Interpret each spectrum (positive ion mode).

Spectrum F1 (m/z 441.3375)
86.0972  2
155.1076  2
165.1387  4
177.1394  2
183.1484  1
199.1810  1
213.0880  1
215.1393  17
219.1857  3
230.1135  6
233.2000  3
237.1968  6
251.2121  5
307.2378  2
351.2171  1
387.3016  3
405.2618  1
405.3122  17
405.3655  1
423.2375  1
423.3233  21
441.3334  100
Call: Fragments with one fitting formula: 165.1387 C10H17N2+, 155.1076 C9H15O2+, 86.0972 C5H12N+. Retention time: 334 s.

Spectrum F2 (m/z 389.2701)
81.0706  14 C6H9+
93.0705  9 C7H9+
95.0862  22 C7H11+
107.0862  10 C8H11+
119.0858  10 C9H11+
121.1017  12 C9H13+
123.0810  16 C8H11O+
145.1014  12 C11H13+
147.1172  9 C11H15+
155.0862  8 C12H11+
157.1015  13 C12H13+
159.1171  13 C12H15+
171.1165  9 C13H15+
173.1326  8 C13H17+
185.1333  8 C14H17+
211.1487  33 C16H19+
252.1877  14 C19H24+•
253.1963  16 C19H25+
271.1718  9
335.2388  16 C24H31O+ loss of 3 H2O
353.2479  100 C24H33O2+ loss of 2 H2O
371.2597  77 C24H35O3+ loss of H2O
Call: [M+H-2H2O]+ of C24H40O6; probably CC(CCC(=O)O)C1CCC2C3C(O)C(O)C4CC(O)CCC4(C)C3CC(O)C12C or a near isomer. Likely class: Steroids and steroid derivatives. (p = 0.82). Retention time: 327 s.
Chance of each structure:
3beta,7alpha,12alpha-Trihydroxychol-5-en-24-oic Acid, CC(CCC(=O)O)C1CCC2C3C(O)C=C4CC(O)CCC4(C)C3CC(O)C12C as [M+H-H2O]+ (0.11)
CC(CCC(=O)O)C1CCC2C3C(O)C(O)C4CC(O)CCC4(C)C3CC(O)C12C as [M+H-2H2O]+ (0.05)
CC(CCC(=O)O)C1CCC2C3C(=O)C(O)C4CC(O)CCC4(C)C3CCC12C as [M+H-H2O]+ (0.04)
other (0.80)

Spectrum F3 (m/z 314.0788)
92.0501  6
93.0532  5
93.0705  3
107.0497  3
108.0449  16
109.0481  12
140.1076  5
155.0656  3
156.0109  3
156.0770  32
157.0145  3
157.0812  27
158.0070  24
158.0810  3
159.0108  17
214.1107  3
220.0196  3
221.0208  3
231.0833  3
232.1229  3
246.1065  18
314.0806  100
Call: Fragments with one fitting formula: 156.0770 C6H10N3O2+, 140.1076 C8H14NO+, 108.0449 C6H6NO+, 107.0497 C7H7O+, 93.0705 C7H9+, 92.0501 C6H6N+. Retention time: 332 s.

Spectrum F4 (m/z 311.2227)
79.0551  29 C6H7+
81.0706  60 C6H9+
93.0704  54 C7H9+
95.0863  46 C7H11+
99.0810  59 C6H11O+
105.0706  27 C8H9+
107.0863  36 C8H11+
117.0703  22 C9H9+
119.0857  40 C9H11+
121.1015  27 C9H13+
123.0809  22 C8H11O+
131.0857  22 C10H11+
133.1012  28 C10H13+
135.1172  28 C10H15+
149.1329  24 C11H17+
159.1169  35 C12H15+
161.0963  33 C11H13O+
177.1276  67 C12H17O+
195.1383  37 C12H19O2+
257.1909  39 C18H25O+ loss of 3 H2O
275.2000  95
293.2214  100
Call: The ion is C18H31O4+. (p = 0.97). Retention time: 321 s.

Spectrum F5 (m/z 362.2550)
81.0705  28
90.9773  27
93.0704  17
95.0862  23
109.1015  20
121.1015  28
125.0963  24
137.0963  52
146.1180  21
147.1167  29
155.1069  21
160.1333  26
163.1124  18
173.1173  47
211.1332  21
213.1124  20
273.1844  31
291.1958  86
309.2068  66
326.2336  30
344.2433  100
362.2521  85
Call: Losses from the precursor: 2 H2O to 326.2336. Ranked ion formulas (unconfirmed): C18H36NO6+ 0.85. If right, neutral C18H35NO6, [M+H]+. Under C18H36NO6+: assigned ions: 344.2433 C18H34NO5+, 326.2336 C18H32NO4+, 309.2068 C18H29O4+, 291.1958 C18H27O3+, 173.1173 C9H17O3+, 163.1124 C11H15O+, 160.1333 C8H18NO2+, 155.1069 C9H15O2+, 147.1167 C11H15+, 146.1180 C7H16NO2+, 137.0963 C9H13O+, 125.0963 C8H13O+, 121.1015 C9H13+, 109.1015 C8H13+, 95.0862 C7H11+, 93.0704 C7H9+, 81.0705 C6H9+. Retention time: 307 s.

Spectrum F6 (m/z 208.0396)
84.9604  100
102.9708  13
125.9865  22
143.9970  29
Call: Probably not a sample metabolite as such: calcium adduct ion, CaC7H10N3O2+. (p = 0.80). Retention time: 332 s.

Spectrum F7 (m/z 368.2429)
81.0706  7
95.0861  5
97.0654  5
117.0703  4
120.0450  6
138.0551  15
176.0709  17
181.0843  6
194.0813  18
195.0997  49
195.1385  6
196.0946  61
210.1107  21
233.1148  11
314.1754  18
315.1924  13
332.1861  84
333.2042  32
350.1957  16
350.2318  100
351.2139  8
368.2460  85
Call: Fragments with one fitting formula: 95.0861 C7H11+, 81.0706 C6H9+. Retention time: 325 s.

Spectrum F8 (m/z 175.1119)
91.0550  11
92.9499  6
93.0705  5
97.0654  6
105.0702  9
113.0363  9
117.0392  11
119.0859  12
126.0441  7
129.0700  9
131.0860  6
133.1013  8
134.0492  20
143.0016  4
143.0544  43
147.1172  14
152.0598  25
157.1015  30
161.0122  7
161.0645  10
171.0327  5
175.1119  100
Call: Ion formula probably C12H15O+. Possibly formed in the source. Retention time: 304 s.

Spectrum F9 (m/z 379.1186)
81.0706  4 C6H9+
109.9536  4
229.1585  9 C16H21O+
251.1409  82 C16H20NaO+
269.1520  18 C16H22NaO2+
297.1463  100 C17H22NaO3+ loss of H2O3S
299.1607  4
311.0842  12
315.1561  21
325.1813  4
333.1129  34 C16H22NaO4S+ loss of CH2O2
361.2058  5
379.1187  19 C17H24NaO6S+ precursor
Call: C17H24NaO6S+; most likely C17H24O6S as [M+Na]+. No structure assigned. This ion alone may not settle the call. (p = 0.78). Retention time: 322 s.

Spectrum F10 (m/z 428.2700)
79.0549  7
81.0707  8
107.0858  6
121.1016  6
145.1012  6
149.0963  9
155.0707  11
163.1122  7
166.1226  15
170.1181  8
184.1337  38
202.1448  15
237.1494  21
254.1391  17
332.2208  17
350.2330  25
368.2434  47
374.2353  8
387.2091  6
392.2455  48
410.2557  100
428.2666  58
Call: Fragments with one fitting formula: 145.1012 C11H13+, 121.1016 C9H13+, 107.0858 C8H11+, 81.0707 C6H9+, 79.0549 C6H7+. Retention time: 335 s.

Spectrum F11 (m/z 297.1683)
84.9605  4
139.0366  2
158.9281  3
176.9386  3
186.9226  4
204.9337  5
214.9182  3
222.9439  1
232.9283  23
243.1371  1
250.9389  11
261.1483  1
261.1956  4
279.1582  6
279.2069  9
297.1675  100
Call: Reads as inorganic or metal-containing ion. This scan alone may not settle the call. (p = 0.78). Retention time: 300 s.

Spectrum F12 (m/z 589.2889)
116.0711  11 C5H10NO2+
218.1180  66 C13H16NO2+
227.1031  25 C10H15N2O4+
246.1129  100 C14H16NO3+
345.1811  26 C19H25N2O4+
401.1881  4
474.2283  4
Call: Ion formula probably C29H41N4O9+. (p = 0.69). Retention time: 295 s.

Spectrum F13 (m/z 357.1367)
81.0706  4 C6H9+
90.9773  39
97.0653  6 C6H9O+
169.1011  8 C13H13+
171.1172  22 C13H15+
173.0964  5 C12H13O+
211.1484  18 C16H19+
217.1225  5 C14H17O2+
220.9348  27
229.1591  85 C16H21O+
275.1643  100 C17H23O3+ loss of H2O3S
288.9223  12
339.2322  11
Call: Ion formula probably C17H25O6S+. This ion alone may not settle the call. (p = 0.54). Retention time: 322 s.

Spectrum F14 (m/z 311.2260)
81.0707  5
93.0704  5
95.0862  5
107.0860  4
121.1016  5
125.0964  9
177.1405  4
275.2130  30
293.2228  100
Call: Fragments with one fitting formula: 95.0862 C7H11+, 81.0707 C6H9+. Retention time: 324 s.

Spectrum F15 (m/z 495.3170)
116.0710  17 C5H10NO2+
184.1332  9 C10H18NO2+
197.1278  5
213.1236  100 C10H17N2O3+
312.1913  7 C15H26N3O4+
495.3111  13
Call: Ion formula probably C25H43N4O6+. (p = 0.67). Retention time: 334 s.

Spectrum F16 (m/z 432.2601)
89.0604  5 C4H9O2+
97.1018  6 C7H13+
107.0859  5 C8H11+
125.0964  7 C8H13O+
149.0969  6 C10H13O+
163.1120  7 C11H15O+
166.1229  7 C10H16NO+
170.1178  24 C9H16NO2+
182.1543  12 C11H20NO+
184.1335  49 C10H18NO2+
191.1069  6 C12H15O2+
208.1334  7 C12H18NO2+
226.1440  28 C12H20NO3+
227.1280  10 C12H19O4+
244.1539  5
262.1653  9 C12H24NO5+
336.2173  17 C19H30NO4+ loss of C2H8O4
354.2278  18 C19H32NO5+ loss of C2H6O3
378.2279  22 C21H32NO5+ loss of 3 H2O
396.2386  100 C21H34NO6+ loss of 2 H2O
414.2487  60 C21H36NO7+ loss of H2O
432.2618  5 C21H38NO8+ precursor
Call: Ion formula probably C21H38NO8+. The call may need more than this one scan. (p = 0.52). Retention time: 336 s.

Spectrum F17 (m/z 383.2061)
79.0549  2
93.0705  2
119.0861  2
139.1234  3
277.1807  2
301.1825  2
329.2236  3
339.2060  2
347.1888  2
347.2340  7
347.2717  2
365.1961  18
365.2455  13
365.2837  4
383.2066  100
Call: Losses from the precursor: H2O to 365.1961. Fragments with one fitting formula: 139.1234 C8H15N2+, 119.0861 C9H11+, 93.0705 C7H9+, 79.0549 C6H7+. Retention time: 324 s.

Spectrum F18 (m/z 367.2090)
81.0707  2 C6H9+
90.9773  2
93.0707  1 C7H9+
165.0530  1 C7H10NaO3+
220.9337  1
270.1107  4
271.9731  1
283.6866  1
303.2029  1
331.1554  1
331.1975  3
331.2374  1
349.2009  14 C18H30NaO5+ loss of H2O
349.2493  3
367.2099  100 C18H32NaO6+ precursor
Call: Ion formula probably C18H32NaO6+. (p = 0.62). Retention time: 331 s.

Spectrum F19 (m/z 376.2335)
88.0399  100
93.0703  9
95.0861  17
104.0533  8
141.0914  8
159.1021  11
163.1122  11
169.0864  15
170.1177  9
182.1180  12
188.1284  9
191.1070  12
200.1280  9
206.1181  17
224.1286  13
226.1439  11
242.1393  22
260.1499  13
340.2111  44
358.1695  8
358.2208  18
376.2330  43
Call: Fragments with one fitting formula: 95.0861 C7H11+, 93.0703 C7H9+, 88.0399 C3H6NO2+. Retention time: 338 s.

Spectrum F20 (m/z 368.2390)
182.1154  3 C8H17NNaO2+
195.0996  10 C9H16NaO3+
209.1150  7 C10H18NaO3+
254.1368  3 C11H21NNaO4+
304.2470  1
332.2426  2
333.2043  4
350.2559  16
351.2148  21 C18H32NaO5+ loss of NH3
368.2432  100 C18H35NNaO5+ precursor
Call: Ion formula probably C18H35NNaO5+. This ion alone may not settle the call. (p = 0.72). Retention time: 338 s.

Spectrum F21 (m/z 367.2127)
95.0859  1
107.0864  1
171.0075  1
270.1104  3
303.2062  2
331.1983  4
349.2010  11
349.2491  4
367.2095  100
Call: Fragments with one fitting formula: 107.0864 C8H11+, 95.0859 C7H11+. Retention time: 331 s.

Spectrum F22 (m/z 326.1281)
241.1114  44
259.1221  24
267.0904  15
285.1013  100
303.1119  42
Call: Reads as metal adduct ion. (p = 0.54). Retention time: 302 s.

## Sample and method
Organism: Mus musculus
Instrument: Q Exactive
Study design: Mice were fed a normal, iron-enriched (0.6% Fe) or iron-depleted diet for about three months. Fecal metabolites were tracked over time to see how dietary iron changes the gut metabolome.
Extract: methanol-water (4:1)
Time: day 75
Method: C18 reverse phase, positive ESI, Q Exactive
Material: feces
Treatment: iron-enriched diet (0.6% Fe)
Health: healthy
Title: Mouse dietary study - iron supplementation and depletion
Tags: Dietary study, iron, metals
MassIVE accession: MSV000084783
